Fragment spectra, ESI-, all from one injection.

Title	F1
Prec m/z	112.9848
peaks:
68.995, 999 (CF3- loss of CO2);
112.985, 30 (C2F3O2- (precursor))
-> [M-H]- of C2HF3O2, probably Trifluoroacetic acid, O=C(O)C(F)(F)F. This scan alone may not settle the call. (p = 0.78). It comes off at 0.3 min. Energy setting: 57.
Candidates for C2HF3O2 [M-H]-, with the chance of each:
- Trifluoroacetic acid, O=C(O)C(F)(F)F: 0.78
- none of these: 0.22

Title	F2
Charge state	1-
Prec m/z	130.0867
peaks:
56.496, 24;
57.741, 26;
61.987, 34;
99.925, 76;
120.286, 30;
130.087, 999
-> Best ion formula, uncertain: C6H12NO2-. This scan alone may not settle the call. It comes off at 0.3 min. Energy setting: 57.

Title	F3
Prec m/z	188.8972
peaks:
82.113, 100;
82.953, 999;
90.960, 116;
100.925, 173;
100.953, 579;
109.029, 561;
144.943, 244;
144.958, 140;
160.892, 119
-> Likely inorganic or metal-containing ion. (p = 0.80) The spectrum may be mixed. It comes off at 0.3 min. Energy setting: 57.

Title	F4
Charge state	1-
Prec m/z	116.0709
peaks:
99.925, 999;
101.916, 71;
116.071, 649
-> Composition C5H10NO2-; not identified further. This scan alone may not settle the call. It comes off at 0.4 min. Energy setting: 57.

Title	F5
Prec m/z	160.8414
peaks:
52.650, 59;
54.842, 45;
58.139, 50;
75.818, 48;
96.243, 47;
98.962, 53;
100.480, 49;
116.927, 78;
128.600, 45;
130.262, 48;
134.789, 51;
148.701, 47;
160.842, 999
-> Likely inorganic or metal-containing ion. This scan alone may not settle the call. (p = 0.78). It comes off at 0.4 min. Energy setting: 57.

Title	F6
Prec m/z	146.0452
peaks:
70.592, 179;
71.549, 170;
100.555, 179;
102.055, 999 (C4H8NO2- loss of CO2);
128.035, 486 (C5H6NO3- loss of H2O);
134.510, 190;
146.046, 195 (C5H8NO4- (precursor))
-> [M-H]- of C5H9NO4; probably glutamic acid, NC(CCC(=O)O)C(=O)O or a near isomer. (p = 0.85). It comes off at 0.4 min. Energy setting: 57.
Candidates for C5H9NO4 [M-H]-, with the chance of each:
- glutamic acid, NC(CCC(=O)O)C(=O)O: 0.48
- none of these: 0.52

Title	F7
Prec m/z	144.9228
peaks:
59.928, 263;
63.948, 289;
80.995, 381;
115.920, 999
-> Likely inorganic or metal-containing ion. (p = 0.65) The spectrum may be mixed. It comes off at 0.4 min. Energy setting: 57.

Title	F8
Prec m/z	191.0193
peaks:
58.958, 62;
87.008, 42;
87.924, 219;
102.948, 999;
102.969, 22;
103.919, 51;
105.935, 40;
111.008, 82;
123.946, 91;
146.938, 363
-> Composition C6H7O7-; not identified further. Much of the strong signal is not assigned to this ion. The spectrum may be mixed. It comes off at 0.4 min. Energy setting: 57.

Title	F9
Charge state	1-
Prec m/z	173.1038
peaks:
104.995, 122;
128.877, 69;
131.082, 999 (C5H11N2O2- loss of CH2N2);
132.989, 85;
152.996, 88;
154.947, 125;
163.865, 56;
173.103, 54 (C6H13N4O2- (precursor))
-> [M-H]- of C6H14N4O2; best candidate, uncertain: Arginine, NC(N)=NCCCC(N)C(=O)O. (p = 0.65). It comes off at 0.4 min. Energy setting: 57.
Candidates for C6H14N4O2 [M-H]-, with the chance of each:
- Arginine, NC(N)=NCCCC(N)C(=O)O: 0.65
- none of these: 0.35

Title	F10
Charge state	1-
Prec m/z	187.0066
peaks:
79.956, 241;
80.964, 34;
92.995, 44;
106.042, 34;
107.049, 999 (C7H7O- (piece *Oc1ccc(C)cc1));
116.995, 42;
117.053, 25;
123.044, 40 (C7H7O2- loss of O2S);
187.007, 462 (C7H7O4S- (precursor))
-> [M-H]- of C7H8O4S, probably p-Cresol sulfate, Cc1ccc(OS(=O)(=O)O)cc1. (p = 0.73). It comes off at 0.4 min. Energy setting: 57.
Candidates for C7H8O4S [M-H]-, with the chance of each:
- p-Cresol sulfate, Cc1ccc(OS(=O)(=O)O)cc1: 0.73
- o-cresol sulfate, Cc1ccccc1OS(=O)(=O)O: 0.05
- none of these: 0.22

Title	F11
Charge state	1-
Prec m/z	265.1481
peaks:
71.984, 40;
79.956, 116;
96.959, 999 (HO4S- loss of C12H24);
106.068, 43;
124.981, 39;
158.811, 42;
265.148, 620 (C12H25O4S- (precursor))
-> Ion C12H25O4S-, likely [M-H]- of C12H26O4S; structure open. Likely class: Organic sulfuric acids and derivatives. (p = 0.85). It comes off at 0.4 min. Energy setting: 57.
Candidates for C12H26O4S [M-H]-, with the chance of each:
- Dodecyl sulfate, CCCCCCCCCCCCOS(=O)(=O)O: 0.30
- dodecan-5-yl hydrogen sulfate, CCCCCCCC(CCCC)OS(=O)(=O)O: 0.06
- 10-methylundecyl hydrogen sulfate, CC(C)CCCCCCCCCOS(=O)(=O)O: 0.04
- dodecan-4-yl hydrogen sulfate, CCCCCCCCC(CCC)OS(=O)(=O)O: 0.04
- 5-methylundecyl hydrogen sulfate, CCCCCCC(C)CCCCOS(=O)(=O)O: 0.04
- none of these: 0.52

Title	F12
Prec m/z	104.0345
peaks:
72.008, 450 (C2H2NO2- loss of CH4O);
74.024, 999 (C2H4NO2- loss of CH2O);
104.035, 243 (C3H6NO3- (precursor))
-> Ion C3H6NO3-, likely [M-H]- of C3H7NO3; structure open. (p = 0.91). It comes off at 0.4 min. Energy setting: 57.
Candidates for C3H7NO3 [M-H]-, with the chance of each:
- SERINE, NC(CO)C(=O)O: 0.17
- 2,3-dihydroxypropanamide, NC(=O)C(O)CO: 0.13
- none of these: 0.70

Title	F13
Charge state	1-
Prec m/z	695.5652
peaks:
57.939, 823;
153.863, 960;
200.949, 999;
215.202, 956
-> Likely inorganic or metal-containing ion. (p = 0.65). It comes off at 0.4 min. Energy setting: 57.

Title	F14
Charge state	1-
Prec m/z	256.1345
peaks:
108.081, 136 (C7H10N- loss of C9H8O2);
142.066, 999 (C10H8N- loss of C6H10O2);
156.081, 50 (C11H10N- loss of C5H8O2);
197.217, 40;
243.885, 43;
256.134, 764 (C16H18NO2- (precursor))
-> Best ion formula, uncertain: C16H18NO2-. (p = 0.78). It comes off at 0.4 min. Energy setting: 57.

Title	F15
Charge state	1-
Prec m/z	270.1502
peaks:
65.092, 125;
156.081, 435 (C11H10N- loss of C6H10O2);
270.150, 999 (C17H20NO2- (precursor))
-> Best ion formula, uncertain: C17H20NO2-. This scan alone may not settle the call. (p = 0.83). It comes off at 0.4 min. Energy setting: 57.

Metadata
MS platform: Thermo Q Exactive HF hybrid Orbitrap
Dose: 20 µM
Material: bacterial growth medium
Medium: Brain Heart Infusion
Run type: medium control
Treatment: Moxonidinehydrochloride
Study: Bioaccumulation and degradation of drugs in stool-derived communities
